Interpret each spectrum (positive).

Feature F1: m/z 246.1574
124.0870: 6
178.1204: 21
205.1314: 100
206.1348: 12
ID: Best ion formula, uncertain: C12H21N3NaO+. This ion alone may not settle the call. Eluted at 150 s.
Assigned peaks: m/z 124.0870 C6H10N3+; m/z 178.1204 C9H17NNaO+ (loss of C3H4N2); m/z 205.1314 C10H18N2NaO+ (loss of C2H3N)

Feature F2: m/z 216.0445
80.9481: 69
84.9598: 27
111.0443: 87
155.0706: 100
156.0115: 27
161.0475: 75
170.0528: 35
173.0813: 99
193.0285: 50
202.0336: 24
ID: Low-mass fragments fit 155.0706 C8H11O3+, 111.0443 C6H7O2+. Eluted at 156 s.

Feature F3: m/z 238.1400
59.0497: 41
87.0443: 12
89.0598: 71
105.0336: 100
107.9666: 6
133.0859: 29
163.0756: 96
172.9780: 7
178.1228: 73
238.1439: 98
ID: Low-mass fragments fit 89.0598 C4H9O2+, 87.0443 C4H7O2+, 59.0497 C3H7O+. Possible markers: 89.0598 (polyethylene glycol unit). Eluted at 194 s.

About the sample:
Mass spectrometer: Q Exactive
Study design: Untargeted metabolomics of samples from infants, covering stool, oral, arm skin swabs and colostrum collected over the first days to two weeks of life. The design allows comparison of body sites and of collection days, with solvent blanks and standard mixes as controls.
Run type: blank
Method: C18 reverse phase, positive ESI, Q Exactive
Tags: SEED, untargeted metabolomics, fecal
